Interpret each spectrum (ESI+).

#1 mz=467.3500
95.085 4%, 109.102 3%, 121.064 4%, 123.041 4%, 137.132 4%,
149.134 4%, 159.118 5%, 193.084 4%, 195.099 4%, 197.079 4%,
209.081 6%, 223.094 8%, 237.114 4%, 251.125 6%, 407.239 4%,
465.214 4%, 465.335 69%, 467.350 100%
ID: Low-mass fragments fit 159.118 C12H15+, 149.134 C11H17+, 109.102 C8H13+. RT 7.8 min.

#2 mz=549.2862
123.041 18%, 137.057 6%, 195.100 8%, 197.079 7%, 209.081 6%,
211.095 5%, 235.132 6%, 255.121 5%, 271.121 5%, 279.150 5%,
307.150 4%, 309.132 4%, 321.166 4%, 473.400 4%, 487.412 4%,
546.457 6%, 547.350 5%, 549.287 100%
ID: No confident match or formula. RT 8.9 min.

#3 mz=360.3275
79.055 3%, 95.087 4%, 103.052 3%, 105.070 100% "C8H9+", 106.073 11%,
109.065 2%, 109.100 3%, 121.101 2%, 122.098 16% "C8H12N+", 123.099 3%,
137.096 2%, 149.023 4%, 179.106 2%, 181.084 2%, 256.265 3%,
305.209 2%, 360.326 20% "precursor"
ID: [M+H]+ of C24H41NO; probably C16 0 N-Acyl 2-phenylethylamine, CCCCCCCCCCCCCCCC(=O)NCCc1ccccc1 or a near isomer. Likely class: Fatty Acyls. Estimated probability 0.78. RT 8.7 min.
Chance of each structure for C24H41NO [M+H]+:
  C16 0 N-Acyl 2-phenylethylamine, CCCCCCCCCCCCCCCC(=O)NCCc1ccccc1 78%
  other 22%

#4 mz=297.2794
69.071 38% "C5H9+", 79.055 33% "C6H7+", 81.071 43% "C6H9+", 83.086 58% "C6H11+", 93.070 74% "C7H9+",
95.086 76% "C7H11+", 97.066 40% "C6H9O+", 97.102 57% "C7H13+", 107.086 84% "C8H11+ (loss of C11H26O2)", 109.101 33% "C8H13+ (loss of C11H24O2)",
111.080 22% "C7H11O+ (loss of C12H26O)", 121.102 100% "C9H13+ (loss of C10H24O2)", 125.096 25% "C8H13O+ (loss of C11H24O)", 135.117 93% "C10H15+ (loss of C9H22O2)", 149.133 48% "C11H17+ (loss of C8H20O2)",
163.147 28% "C12H19+ (loss of C7H18O2)", 191.180 18%, 247.242 25% "C18H31+ (loss of CH6O2)"
ID: Likely formula C19H36O2 ([M+H]+, ion C19H37O2+). Likely class: Fatty Acyls. Estimated probability 0.82. RT 7.9 min.

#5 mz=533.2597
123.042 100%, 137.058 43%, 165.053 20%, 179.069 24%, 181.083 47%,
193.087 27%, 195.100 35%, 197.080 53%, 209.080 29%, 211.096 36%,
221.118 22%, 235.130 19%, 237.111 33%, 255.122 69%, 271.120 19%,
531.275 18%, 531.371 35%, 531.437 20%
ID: Candidate ion formulas, none certain: C23H42NaO12+ 0.09. RT 11.8 min.

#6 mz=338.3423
81.071 18% "C6H9+", 83.086 14% "C6H11+", 93.071 10% "C7H9+", 95.086 11% "C7H11+", 97.065 9% "C6H9O+",
97.102 21% "C7H13+", 107.085 13% "C8H11+", 109.102 17% "C8H13+", 114.092 14% "C6H12NO+", 121.102 11% "C9H13+",
123.080 9% "C8H11O+", 135.118 13% "C10H15+", 149.132 9% "C11H17+ (loss of C11H27NO)", 183.062 9%, 209.080 25%,
256.264 100% "C16H34NO+ (loss of C6H10)", 303.303 9% "C22H39+ (loss of H2O + NH3)", 338.341 26% "precursor"
ID: Likely formula C22H43NO ([M+H]+, ion C22H44NO+). Estimated probability 0.75. RT 8.9 min.
Chance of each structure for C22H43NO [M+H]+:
  N-cyclohexylhexadecanamide, CCCCCCCCCCCCCCCC(=O)NC1CCCCC1 41%
  other 59%

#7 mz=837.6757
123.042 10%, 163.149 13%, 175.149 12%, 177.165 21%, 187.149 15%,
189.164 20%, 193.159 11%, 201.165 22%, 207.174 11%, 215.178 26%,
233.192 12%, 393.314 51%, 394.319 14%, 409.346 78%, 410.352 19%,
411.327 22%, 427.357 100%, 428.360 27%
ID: Low-mass fragments fit 163.149 C12H19+. RT 8.0 min.

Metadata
Organism or sample type: Ceratotherium simum simum
Mass spectrometer: maXis
Preparation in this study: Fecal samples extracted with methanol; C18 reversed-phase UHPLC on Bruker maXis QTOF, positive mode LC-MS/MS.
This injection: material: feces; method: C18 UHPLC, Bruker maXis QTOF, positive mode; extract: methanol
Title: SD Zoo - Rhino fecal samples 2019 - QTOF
